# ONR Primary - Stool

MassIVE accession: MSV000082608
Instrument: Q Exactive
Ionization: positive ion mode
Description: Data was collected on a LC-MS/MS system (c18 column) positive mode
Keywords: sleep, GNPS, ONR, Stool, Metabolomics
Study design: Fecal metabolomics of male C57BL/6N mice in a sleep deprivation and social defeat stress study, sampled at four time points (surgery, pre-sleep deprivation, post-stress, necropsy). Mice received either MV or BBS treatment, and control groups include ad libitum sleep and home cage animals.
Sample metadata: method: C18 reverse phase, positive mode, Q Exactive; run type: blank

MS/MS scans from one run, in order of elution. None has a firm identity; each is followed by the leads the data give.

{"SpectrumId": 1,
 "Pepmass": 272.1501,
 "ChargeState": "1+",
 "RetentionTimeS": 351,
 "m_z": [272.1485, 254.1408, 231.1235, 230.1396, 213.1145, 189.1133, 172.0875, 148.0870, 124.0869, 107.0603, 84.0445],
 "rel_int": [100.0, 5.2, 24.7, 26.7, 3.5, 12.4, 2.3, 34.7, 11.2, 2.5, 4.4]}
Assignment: Precursor loses H2O to 254.1408, C2H2O to 230.1396.

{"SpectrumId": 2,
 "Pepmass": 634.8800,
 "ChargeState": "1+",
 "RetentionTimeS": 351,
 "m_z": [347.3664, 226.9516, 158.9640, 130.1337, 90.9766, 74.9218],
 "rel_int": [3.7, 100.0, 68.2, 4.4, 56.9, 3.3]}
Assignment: Likely inorganic or metal-containing ion.

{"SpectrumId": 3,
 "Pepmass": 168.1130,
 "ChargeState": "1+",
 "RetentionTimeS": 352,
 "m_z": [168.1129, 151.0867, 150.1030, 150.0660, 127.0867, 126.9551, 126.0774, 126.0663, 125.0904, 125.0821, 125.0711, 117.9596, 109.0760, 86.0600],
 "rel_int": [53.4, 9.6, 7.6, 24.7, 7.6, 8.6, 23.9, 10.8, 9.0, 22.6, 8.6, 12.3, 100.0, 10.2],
 "ann": ["C8H14N3O+ (precursor)", "C8H11N2O+ (loss of NH3)", "C8H12N3+ (loss of H2O)", "", "C6H11N2O+ (loss of C2H3N)", "", "", "C5H8N3O+ (loss of C3H6)", "", "", "C6H9N2O+ (loss of C2H5N)", "", "C6H9N2+ (loss of C2H5NO)", "C4H8NO+ (loss of C4H6N2)"]}
Assignment: C8H14N3O+; most likely C8H13N3O as [M+H]+. No structure assigned.

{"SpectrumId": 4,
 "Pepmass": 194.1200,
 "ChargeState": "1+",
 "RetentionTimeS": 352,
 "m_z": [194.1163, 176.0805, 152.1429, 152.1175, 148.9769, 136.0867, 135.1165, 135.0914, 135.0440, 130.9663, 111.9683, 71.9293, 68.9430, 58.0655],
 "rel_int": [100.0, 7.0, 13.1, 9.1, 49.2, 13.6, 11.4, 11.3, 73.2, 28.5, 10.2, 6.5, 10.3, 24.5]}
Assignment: Not annotated.

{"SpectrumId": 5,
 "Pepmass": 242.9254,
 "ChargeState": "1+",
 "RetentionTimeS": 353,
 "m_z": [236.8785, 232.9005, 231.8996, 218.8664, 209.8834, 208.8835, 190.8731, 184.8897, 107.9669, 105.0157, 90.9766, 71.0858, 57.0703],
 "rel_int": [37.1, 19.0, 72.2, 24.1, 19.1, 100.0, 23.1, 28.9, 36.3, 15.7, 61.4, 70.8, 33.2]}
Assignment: Likely inorganic or metal-containing ion.

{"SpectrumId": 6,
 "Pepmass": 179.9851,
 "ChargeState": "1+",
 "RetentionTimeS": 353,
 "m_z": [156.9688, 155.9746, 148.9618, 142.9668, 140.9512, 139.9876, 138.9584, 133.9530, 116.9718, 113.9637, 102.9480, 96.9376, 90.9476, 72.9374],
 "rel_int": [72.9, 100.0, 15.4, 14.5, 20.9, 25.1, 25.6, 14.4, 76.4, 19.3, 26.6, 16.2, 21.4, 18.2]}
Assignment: Likely inorganic or metal-containing ion.

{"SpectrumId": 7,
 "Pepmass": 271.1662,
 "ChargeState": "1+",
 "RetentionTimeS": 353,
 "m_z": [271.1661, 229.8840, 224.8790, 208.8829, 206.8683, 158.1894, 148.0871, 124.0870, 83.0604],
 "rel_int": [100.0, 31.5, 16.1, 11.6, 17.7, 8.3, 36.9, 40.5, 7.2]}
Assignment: Ion formula probably C14H19N6+. This scan alone may not settle the call.

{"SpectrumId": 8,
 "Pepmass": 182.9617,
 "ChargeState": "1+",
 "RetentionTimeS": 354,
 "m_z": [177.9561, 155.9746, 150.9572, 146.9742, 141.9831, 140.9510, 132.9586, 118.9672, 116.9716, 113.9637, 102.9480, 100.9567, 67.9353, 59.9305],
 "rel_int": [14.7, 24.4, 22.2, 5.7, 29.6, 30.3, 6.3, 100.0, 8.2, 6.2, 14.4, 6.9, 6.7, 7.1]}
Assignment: Likely inorganic or metal-containing ion.
